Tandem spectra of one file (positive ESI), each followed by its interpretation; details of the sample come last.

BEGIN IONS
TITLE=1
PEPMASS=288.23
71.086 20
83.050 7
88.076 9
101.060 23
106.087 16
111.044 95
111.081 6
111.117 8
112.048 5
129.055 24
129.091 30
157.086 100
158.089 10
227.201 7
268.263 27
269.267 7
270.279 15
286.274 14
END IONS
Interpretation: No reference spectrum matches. No confident formula. Low-mass fragments fit 129.091 C7H13O2+, 129.055 C6H9O3+, 111.117 C8H15+, 106.087 C4H12NO2+, 101.060 C5H9O2+, 88.076 C4H10NO+, 83.050 C5H7O+, 71.086 C5H11+. Eluted at 1600 s.

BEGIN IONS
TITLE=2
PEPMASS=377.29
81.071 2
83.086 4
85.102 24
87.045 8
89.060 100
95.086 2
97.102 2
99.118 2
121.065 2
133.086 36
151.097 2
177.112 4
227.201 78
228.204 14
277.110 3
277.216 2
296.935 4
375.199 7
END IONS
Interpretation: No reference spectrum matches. No confident formula. Low-mass fragments fit 89.060 C4H9O2+, 87.045 C4H7O2+, 85.102 C6H13+. Possible markers: 89.060 (polyethylene glycol unit). Eluted at 1600 s.

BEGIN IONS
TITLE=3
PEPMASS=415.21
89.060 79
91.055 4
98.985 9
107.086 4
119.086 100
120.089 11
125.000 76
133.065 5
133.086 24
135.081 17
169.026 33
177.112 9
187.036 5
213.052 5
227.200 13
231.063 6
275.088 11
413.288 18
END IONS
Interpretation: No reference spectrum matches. No confident formula. Low-mass fragments fit 119.086 C9H11+, 89.060 C4H9O2+. Possible markers: 89.060 (polyethylene glycol unit). Eluted at 1601 s.

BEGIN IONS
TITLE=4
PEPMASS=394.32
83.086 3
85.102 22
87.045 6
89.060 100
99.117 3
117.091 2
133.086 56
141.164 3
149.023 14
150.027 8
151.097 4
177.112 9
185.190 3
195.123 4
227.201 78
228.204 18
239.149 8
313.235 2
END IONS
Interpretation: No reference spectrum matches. No confident formula. Low-mass fragments fit 89.060 C4H9O2+, 87.045 C4H7O2+, 85.102 C6H13+. Possible markers: 89.060 (polyethylene glycol unit). Eluted at 1601 s.

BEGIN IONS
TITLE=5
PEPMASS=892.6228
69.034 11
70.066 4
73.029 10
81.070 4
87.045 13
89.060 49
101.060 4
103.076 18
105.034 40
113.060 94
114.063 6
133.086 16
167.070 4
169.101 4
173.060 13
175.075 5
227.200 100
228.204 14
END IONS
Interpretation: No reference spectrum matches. No confident formula. Low-mass fragments fit 113.060 C6H9O2+, 103.076 C5H11O2+, 89.060 C4H9O2+, 87.045 C4H7O2+, 73.029 C3H5O2+, 69.034 C4H5O+. Possible markers: 89.060 (polyethylene glycol unit). Eluted at 1603 s.

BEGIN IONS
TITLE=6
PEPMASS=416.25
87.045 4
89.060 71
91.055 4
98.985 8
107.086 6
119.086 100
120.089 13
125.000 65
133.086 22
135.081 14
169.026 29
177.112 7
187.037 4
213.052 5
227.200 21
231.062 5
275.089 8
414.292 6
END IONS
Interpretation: Tentative composition C18H40O8P+. The selected precursor is its M+1 isotope peak. (p = 0.70). Eluted at 1604 s.

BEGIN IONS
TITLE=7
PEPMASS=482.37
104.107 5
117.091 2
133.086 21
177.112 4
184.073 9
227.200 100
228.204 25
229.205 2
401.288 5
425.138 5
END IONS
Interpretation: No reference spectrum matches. No confident formula. Low-mass fragments fit 104.107 C5H14NO+. Eluted at 1605 s.

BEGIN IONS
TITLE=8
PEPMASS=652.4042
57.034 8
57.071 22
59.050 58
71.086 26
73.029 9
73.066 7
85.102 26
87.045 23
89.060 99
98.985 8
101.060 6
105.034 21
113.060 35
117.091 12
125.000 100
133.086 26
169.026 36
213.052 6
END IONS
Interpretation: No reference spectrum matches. No confident formula. Low-mass fragments fit 117.091 C6H13O2+, 113.060 C6H9O2+, 89.060 C4H9O2+, 87.045 C4H7O2+, 85.102 C6H13+, 71.086 C5H11+, 59.050 C3H7O+, 57.071 C4H9+. Possible markers: 89.060 (polyethylene glycol unit). Eluted at 1606 s.

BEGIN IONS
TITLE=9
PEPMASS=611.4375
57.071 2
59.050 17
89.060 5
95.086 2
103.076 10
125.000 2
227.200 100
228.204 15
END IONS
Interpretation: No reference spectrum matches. No confident formula. Low-mass fragments fit 103.076 C5H11O2+, 59.050 C3H7O+. Eluted at 1607 s.

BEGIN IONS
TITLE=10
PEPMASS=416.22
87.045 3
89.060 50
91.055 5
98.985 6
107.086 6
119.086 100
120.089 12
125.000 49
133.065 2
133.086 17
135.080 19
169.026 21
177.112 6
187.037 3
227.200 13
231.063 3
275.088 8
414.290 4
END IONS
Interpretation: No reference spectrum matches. No confident formula. Low-mass fragments fit 119.086 C9H11+, 107.086 C8H11+, 91.055 C7H7+, 89.060 C4H9O2+. Possible markers: 89.060 (polyethylene glycol unit). Eluted at 1607 s.

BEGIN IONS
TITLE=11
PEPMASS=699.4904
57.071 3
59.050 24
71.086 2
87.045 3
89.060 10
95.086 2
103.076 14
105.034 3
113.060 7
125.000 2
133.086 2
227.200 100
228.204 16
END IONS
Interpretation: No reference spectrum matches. No confident formula. Low-mass fragments fit 113.060 C6H9O2+, 103.076 C5H11O2+, 89.060 C4H9O2+, 59.050 C3H7O+. Eluted at 1608 s.

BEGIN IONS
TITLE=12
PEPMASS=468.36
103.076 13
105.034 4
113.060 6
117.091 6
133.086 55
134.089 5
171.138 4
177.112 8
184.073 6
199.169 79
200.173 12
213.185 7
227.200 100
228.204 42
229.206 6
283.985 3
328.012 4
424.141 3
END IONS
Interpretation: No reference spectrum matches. No confident formula. Low-mass fragments fit 117.091 C6H13O2+, 113.060 C6H9O2+, 103.076 C5H11O2+. Eluted at 1608 s.

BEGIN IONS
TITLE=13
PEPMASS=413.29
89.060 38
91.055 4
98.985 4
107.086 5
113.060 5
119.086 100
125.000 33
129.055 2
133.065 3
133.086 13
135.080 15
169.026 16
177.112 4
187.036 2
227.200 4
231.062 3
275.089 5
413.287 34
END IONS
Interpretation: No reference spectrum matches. No confident formula. Low-mass fragments fit 119.086 C9H11+, 113.060 C6H9O2+, 89.060 C4H9O2+. Possible markers: 89.060 (polyethylene glycol unit). Eluted at 1609 s.

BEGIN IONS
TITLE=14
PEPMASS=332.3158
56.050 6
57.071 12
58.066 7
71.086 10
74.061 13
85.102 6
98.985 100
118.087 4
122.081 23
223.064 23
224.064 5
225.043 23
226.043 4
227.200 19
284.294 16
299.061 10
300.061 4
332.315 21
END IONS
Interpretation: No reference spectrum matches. No confident formula. Low-mass fragments fit 122.081 C4H12NO3+, 85.102 C6H13+, 74.061 C3H8NO+, 71.086 C5H11+, 58.066 C3H8N+, 57.071 C4H9+. Eluted at 1610 s.

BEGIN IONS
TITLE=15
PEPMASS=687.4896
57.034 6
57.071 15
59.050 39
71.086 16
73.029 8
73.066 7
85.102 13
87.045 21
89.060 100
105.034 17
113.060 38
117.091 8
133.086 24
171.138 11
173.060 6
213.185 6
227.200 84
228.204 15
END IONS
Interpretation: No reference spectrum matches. No confident formula. Low-mass fragments fit 113.060 C6H9O2+, 89.060 C4H9O2+, 87.045 C4H7O2+, 85.102 C6H13+, 73.029 C3H5O2+, 71.086 C5H11+, 59.050 C3H7O+, 57.071 C4H9+. Possible markers: 89.060 (polyethylene glycol unit). Eluted at 1610 s.

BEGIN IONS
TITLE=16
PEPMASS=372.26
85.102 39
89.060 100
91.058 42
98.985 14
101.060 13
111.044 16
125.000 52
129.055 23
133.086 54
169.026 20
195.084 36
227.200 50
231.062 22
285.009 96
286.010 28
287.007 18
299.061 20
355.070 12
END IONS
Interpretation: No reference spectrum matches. No confident formula. Low-mass fragments fit 169.026 C6H5N2O4+, 111.044 C6H7O2+, 101.060 C5H9O2+, 89.060 C4H9O2+, 85.102 C6H13+. Possible markers: 89.060 (polyethylene glycol unit). Eluted at 1613 s.

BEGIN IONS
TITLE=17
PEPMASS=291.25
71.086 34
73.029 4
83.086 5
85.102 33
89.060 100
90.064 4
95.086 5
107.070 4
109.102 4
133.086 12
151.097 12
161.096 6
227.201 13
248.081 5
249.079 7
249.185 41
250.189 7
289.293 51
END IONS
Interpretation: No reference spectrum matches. No confident formula. Low-mass fragments fit 89.060 C4H9O2+, 85.102 C6H13+, 71.086 C5H11+. Possible markers: 89.060 (polyethylene glycol unit). Eluted at 1615 s.

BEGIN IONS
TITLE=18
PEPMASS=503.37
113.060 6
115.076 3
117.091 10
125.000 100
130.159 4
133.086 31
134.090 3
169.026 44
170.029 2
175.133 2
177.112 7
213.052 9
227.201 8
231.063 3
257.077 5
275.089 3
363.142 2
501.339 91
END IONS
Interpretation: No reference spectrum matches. No confident formula. Low-mass fragments fit 117.091 C6H13O2+, 113.060 C6H9O2+. Eluted at 1615 s.

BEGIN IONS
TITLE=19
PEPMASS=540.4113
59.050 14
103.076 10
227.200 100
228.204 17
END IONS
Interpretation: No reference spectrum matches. No confident formula. Low-mass fragments fit 103.076 C5H11O2+, 59.050 C3H7O+. Eluted at 1615 s.

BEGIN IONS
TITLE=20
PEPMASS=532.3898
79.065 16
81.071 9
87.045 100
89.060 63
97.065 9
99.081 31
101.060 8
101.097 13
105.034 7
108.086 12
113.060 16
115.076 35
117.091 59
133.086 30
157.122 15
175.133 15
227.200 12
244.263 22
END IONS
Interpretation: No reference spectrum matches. No confident formula. Low-mass fragments fit 117.091 C6H13O2+, 115.076 C6H11O2+, 113.060 C6H9O2+, 101.097 C6H13O+, 99.081 C6H11O+, 97.065 C6H9O+, 89.060 C4H9O2+, 87.045 C4H7O2+. Possible markers: 89.060 (polyethylene glycol unit). Eluted at 1616 s.

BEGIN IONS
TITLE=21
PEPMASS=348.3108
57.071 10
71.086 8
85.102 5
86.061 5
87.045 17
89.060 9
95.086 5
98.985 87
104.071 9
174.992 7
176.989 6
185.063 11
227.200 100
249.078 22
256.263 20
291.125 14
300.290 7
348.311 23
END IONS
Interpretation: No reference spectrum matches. No confident formula. Low-mass fragments fit 104.071 C4H10NO2+, 95.086 C7H11+, 89.060 C4H9O2+, 87.045 C4H7O2+, 86.061 C4H8NO+, 85.102 C6H13+, 71.086 C5H11+, 57.071 C4H9+. Eluted at 1616 s.

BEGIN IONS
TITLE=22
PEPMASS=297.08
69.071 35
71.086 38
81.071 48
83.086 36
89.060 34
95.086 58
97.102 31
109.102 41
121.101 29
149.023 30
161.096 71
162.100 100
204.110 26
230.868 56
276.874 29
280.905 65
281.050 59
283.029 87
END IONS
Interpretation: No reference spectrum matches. No confident formula. Low-mass fragments fit 109.102 C8H13+, 97.102 C7H13+, 95.086 C7H11+, 89.060 C4H9O2+, 83.086 C6H11+, 81.071 C6H9+, 71.086 C5H11+, 69.071 C5H9+. Possible markers: 89.060 (polyethylene glycol unit). Eluted at 1616 s.

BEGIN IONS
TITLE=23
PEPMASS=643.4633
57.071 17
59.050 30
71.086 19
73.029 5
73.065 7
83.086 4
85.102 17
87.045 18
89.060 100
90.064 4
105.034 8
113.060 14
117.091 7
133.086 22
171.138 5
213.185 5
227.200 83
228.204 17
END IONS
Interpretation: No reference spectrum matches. No confident formula. Low-mass fragments fit 113.060 C6H9O2+, 89.060 C4H9O2+, 87.045 C4H7O2+, 85.102 C6H13+, 73.065 C4H9O+, 71.086 C5H11+, 59.050 C3H7O+, 57.071 C4H9+. Possible markers: 89.060 (polyethylene glycol unit). Eluted at 1617 s.

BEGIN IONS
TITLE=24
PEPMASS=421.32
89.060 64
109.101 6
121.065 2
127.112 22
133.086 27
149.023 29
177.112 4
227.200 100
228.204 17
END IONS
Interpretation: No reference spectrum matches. No confident formula. Low-mass fragments fit 109.101 C8H13+, 89.060 C4H9O2+. Possible markers: 89.060 (polyethylene glycol unit). Eluted at 1618 s.

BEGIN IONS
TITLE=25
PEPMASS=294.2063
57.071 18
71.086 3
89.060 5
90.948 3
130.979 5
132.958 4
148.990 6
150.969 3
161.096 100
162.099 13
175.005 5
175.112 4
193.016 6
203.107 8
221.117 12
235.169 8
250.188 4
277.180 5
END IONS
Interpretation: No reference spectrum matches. No confident formula. Low-mass fragments fit 89.060 C4H9O2+, 57.071 C4H9+. Eluted at 1618 s.

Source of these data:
Species: Theonella swinhoei
MS platform: Q Exactive
Preparation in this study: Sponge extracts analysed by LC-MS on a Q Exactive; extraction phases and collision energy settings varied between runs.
Study: Theonella swinhoei (white chemotype)
